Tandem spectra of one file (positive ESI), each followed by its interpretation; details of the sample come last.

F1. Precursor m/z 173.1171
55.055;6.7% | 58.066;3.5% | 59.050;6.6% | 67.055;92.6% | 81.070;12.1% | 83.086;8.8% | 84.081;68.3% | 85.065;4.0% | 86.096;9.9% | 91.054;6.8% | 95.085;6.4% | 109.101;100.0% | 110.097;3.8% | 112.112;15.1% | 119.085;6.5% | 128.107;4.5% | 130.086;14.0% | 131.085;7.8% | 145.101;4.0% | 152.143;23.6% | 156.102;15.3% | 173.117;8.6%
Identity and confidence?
Mass differences fit CH2O2 + H2O to 109.101. By mass alone: 130.086 C6H12NO2+, 112.112 C7H14N+, 109.101 C8H13+, 81.070 C6H9+, 67.055 C5H7+. Formula: undetermined. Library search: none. Retention 3.8 min.

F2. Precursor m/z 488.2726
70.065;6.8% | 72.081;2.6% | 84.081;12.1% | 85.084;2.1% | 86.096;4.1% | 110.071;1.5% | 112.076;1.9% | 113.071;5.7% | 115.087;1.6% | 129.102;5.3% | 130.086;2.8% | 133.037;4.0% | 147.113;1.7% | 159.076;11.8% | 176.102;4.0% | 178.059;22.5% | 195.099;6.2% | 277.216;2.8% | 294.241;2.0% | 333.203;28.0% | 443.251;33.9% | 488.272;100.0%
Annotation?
Mass differences fit CH3NO to 443.251. Best ion formula, uncertain: C24H39N3NaO6+. This ion alone may not settle the call. Retention 3.9 min.

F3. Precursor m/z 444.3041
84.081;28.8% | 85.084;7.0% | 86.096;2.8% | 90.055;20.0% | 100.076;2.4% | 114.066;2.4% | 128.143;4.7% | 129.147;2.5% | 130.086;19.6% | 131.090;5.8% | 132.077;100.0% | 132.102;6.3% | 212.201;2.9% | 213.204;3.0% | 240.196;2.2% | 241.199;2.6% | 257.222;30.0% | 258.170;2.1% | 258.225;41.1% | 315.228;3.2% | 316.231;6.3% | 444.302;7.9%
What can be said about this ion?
By mass alone: 132.102 C6H14NO2+, 130.086 C6H12NO2+, 90.055 C3H8NO2+, 84.081 C5H10N+. Formula: undetermined. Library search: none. Retention 4.1 min.

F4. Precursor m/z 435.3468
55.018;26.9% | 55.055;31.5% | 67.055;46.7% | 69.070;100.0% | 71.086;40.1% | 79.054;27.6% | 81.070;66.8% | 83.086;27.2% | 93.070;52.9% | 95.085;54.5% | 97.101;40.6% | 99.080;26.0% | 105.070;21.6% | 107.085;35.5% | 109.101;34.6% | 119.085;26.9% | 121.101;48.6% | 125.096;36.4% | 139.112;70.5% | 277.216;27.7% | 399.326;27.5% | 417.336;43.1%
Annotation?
Mass differences fit H2O to 417.336, 2 H2O to 399.326. By mass alone: 139.112 C9H15O+, 95.085 C7H11+, 93.070 C7H9+, 81.070 C6H9+, 69.070 C5H9+. Formula: undetermined. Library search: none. Retention 4.5 min.

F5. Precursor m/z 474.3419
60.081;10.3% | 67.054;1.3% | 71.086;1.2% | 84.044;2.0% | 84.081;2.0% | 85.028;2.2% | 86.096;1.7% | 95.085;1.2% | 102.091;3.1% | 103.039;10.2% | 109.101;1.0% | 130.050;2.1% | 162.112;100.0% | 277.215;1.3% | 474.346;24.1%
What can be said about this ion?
By mass alone: 162.112 C7H16NO3+, 103.039 C4H7O3+, 60.081 C3H10N+. Candidate ion formulas, none certain: C25H48NO7+ (96% of fragment height). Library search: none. Retention 4.1 min.

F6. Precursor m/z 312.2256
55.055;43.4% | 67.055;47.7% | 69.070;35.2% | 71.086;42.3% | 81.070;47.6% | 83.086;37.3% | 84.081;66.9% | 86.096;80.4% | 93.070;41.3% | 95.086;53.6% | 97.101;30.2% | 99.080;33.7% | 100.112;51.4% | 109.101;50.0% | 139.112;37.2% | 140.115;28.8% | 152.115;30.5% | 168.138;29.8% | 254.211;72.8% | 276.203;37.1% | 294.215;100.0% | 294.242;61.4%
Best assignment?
Mass differences fit H2O to 294.215, 2 H2O to 276.203. By mass alone: 109.101 C8H13+, 100.112 C6H14N+, 95.086 C7H11+, 86.096 C5H12N+, 84.081 C5H10N+. Formula: undetermined. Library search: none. Retention 3.8 min.

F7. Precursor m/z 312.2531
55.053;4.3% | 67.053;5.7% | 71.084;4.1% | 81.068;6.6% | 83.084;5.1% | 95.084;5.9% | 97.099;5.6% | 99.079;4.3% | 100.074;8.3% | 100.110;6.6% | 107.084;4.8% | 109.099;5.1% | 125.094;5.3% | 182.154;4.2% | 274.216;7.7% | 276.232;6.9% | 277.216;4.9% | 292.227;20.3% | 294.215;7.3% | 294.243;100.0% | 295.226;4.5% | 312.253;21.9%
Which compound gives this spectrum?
Mass differences fit H2O to 294.243. Ion formula C18H34NO3+; adduct and structure open. A better scan would help confirm this. Retention 4.2 min.

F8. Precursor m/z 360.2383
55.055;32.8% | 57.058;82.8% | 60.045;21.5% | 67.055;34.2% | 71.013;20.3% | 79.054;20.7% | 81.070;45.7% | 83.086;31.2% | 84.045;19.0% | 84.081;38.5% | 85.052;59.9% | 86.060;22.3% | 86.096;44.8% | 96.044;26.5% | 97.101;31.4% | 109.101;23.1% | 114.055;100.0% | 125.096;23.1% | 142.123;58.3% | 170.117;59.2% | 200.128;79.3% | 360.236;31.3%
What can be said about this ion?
Likely formula C18H33NO6 ([M+H]+, ion C18H34NO6+). A better scan would help confirm this. Retention 4.2 min.

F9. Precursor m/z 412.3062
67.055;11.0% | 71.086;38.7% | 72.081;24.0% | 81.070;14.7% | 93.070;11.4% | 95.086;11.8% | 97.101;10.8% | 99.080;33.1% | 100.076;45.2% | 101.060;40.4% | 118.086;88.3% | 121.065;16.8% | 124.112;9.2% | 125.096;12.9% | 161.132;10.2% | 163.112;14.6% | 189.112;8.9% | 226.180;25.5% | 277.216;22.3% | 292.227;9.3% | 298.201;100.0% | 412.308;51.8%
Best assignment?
Likely formula C23H41NO5 ([M+H]+, ion C23H42NO5+). Likely class: Carboxylic acids and derivatives. Retention 4.5 min.

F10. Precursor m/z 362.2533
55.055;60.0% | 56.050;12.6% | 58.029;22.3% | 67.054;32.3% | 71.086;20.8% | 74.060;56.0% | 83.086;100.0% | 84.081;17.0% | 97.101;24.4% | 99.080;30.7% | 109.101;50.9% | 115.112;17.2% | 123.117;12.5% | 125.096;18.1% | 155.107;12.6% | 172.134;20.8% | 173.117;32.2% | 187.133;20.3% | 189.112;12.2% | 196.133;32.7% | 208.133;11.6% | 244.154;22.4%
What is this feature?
Best ion formula, uncertain: C18H36NO6+. This ion alone may not settle the call. Retention 4.1 min.

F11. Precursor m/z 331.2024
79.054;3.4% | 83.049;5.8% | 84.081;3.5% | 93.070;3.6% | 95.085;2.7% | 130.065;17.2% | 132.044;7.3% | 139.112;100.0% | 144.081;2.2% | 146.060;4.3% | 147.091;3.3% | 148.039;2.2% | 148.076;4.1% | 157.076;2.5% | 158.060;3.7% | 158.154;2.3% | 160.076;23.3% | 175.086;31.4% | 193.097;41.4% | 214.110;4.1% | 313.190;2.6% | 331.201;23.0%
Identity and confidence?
By mass alone: 139.112 C9H15O+, 130.065 C9H8N+, 83.049 C5H7O+. Candidate ion formulas, none certain: C19H27N2O3+ (100% of fragment height). The first would be C19H26N2O3 as [M+H]+. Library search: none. Retention 4.2 min.

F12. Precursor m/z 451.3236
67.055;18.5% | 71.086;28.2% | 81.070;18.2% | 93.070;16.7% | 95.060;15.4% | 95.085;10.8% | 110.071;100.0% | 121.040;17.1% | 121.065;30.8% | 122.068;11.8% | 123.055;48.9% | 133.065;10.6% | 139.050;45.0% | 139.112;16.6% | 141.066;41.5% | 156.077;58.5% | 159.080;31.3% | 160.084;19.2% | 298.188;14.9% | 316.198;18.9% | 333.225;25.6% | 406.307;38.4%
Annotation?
Best ion formula, uncertain: C26H44NO5+. What was isolated is the M+1 isotope of that ion. Retention 4.3 min.

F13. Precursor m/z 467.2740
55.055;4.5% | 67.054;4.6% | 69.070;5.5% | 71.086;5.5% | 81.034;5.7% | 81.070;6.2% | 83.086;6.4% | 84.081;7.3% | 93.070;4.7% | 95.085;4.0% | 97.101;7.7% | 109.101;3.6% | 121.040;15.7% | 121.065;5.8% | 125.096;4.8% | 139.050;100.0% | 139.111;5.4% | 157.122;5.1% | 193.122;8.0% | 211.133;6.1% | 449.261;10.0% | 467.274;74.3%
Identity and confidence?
By mass alone: 139.050 C6H7N2O2+, 97.101 C7H13+, 84.081 C5H10N+, 83.086 C6H11+, 81.070 C6H9+. Candidate ion formulas, none certain: C24H39N2O7+ (94% of fragment height). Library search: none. Retention 4.1 min.

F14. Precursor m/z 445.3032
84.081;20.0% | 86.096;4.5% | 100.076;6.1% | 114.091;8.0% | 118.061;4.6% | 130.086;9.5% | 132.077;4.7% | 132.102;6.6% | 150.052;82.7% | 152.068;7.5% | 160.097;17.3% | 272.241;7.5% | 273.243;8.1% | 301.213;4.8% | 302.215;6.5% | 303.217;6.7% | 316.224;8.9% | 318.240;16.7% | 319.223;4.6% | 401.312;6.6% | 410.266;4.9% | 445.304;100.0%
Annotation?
Best ion formula, uncertain: C24H42N2NaO4+. This ion alone may not settle the call. Retention 4.1 min.

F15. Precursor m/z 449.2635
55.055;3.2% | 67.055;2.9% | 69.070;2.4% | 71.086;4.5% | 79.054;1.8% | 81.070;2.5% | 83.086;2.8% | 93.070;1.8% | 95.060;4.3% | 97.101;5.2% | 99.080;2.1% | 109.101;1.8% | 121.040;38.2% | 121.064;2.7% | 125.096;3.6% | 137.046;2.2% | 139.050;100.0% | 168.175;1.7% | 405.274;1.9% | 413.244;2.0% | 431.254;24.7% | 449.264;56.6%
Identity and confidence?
Mass differences fit H2O to 431.254. By mass alone: 139.050 C6H7N2O2+, 97.101 C7H13+. Candidate ion formulas, none certain: C24H37N2O6+ (97% of fragment height). The first would be C24H36N2O6 as [M+H]+. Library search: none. Retention 4.5 min.

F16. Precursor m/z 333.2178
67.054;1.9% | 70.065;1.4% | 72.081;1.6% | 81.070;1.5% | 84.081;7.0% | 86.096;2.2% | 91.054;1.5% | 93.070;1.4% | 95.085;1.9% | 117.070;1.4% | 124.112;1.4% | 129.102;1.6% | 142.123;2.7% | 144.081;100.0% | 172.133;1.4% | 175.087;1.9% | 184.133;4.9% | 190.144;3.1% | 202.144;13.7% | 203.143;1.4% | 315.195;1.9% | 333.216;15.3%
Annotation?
Best ion formula, uncertain: C19H29N2O3+. Retention 3.9 min.

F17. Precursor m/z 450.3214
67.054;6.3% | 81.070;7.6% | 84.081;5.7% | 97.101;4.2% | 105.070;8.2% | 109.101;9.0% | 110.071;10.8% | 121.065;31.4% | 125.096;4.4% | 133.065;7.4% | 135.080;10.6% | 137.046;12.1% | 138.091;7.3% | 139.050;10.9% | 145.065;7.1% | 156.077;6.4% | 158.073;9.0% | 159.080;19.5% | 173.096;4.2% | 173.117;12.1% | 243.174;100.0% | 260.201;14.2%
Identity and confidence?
Best ion formula, uncertain: C26H44NO5+. Retention 4.3 min.

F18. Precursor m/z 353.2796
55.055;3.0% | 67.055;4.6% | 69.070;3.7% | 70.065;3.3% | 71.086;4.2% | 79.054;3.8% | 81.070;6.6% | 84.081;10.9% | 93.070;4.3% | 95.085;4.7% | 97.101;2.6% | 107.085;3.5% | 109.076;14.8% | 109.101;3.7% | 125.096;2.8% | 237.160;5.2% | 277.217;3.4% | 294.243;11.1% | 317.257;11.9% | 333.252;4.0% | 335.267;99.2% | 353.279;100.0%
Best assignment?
Ion formula C20H37N2O3+; adduct and structure open. Retention 4.2 min.

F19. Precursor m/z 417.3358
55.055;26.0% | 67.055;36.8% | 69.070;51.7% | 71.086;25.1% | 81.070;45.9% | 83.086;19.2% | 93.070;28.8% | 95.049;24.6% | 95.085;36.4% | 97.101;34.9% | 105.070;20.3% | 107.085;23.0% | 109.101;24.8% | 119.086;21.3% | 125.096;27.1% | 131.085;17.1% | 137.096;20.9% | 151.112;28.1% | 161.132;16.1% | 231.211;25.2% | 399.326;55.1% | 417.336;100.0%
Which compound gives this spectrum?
Mass differences fit H2O to 399.326. By mass alone: 97.101 C7H13+, 95.085 C7H11+, 81.070 C6H9+, 69.070 C5H9+, 67.055 C5H7+. Formula: undetermined. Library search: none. Retention 4.5 min.

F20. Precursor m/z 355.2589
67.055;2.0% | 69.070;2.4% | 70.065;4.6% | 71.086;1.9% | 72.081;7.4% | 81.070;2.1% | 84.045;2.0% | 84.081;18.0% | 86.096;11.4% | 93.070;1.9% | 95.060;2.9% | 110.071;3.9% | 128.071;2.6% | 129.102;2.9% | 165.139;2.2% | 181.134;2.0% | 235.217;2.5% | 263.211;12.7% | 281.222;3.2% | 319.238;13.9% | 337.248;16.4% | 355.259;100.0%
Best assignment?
Mass differences fit H2O to 337.248, 2 H2O to 319.238. Likely formula C19H34N2O4 ([M+H]+, ion C19H35N2O4+). A better scan would help confirm this. Retention 3.7 min.

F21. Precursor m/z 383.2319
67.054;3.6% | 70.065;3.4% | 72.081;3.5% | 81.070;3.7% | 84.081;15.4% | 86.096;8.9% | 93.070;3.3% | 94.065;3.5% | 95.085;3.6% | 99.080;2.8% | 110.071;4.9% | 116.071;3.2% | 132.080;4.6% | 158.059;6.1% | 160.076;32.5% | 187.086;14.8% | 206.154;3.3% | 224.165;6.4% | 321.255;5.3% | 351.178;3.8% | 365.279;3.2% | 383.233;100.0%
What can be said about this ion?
By mass alone: 132.080 C9H10N+, 110.071 C5H8N3+, 86.096 C5H12N+, 84.081 C5H10N+, 81.070 C6H9+. Candidate ion formulas, none certain: C23H31N2O3+ (78% of fragment height). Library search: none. Retention 4.1 min.

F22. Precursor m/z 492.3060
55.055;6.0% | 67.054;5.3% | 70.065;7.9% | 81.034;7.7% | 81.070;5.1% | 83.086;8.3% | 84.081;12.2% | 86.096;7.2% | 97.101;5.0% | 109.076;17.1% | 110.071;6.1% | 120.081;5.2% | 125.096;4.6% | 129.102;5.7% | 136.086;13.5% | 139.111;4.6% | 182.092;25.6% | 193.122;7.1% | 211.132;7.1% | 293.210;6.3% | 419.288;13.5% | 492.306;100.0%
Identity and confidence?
By mass alone: 136.086 C7H10N3+, 109.076 C6H9N2+, 84.081 C5H10N+, 83.086 C6H11+, 70.065 C4H8N+. Candidate ion formulas, none certain: C26H42N3O6+ (94% of fragment height). The first would be C26H41N3O6 as [M+H]+. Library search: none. Retention 4.0 min.

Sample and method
Source given for the study: environmental samples
MS platform: Q Exactive
Method: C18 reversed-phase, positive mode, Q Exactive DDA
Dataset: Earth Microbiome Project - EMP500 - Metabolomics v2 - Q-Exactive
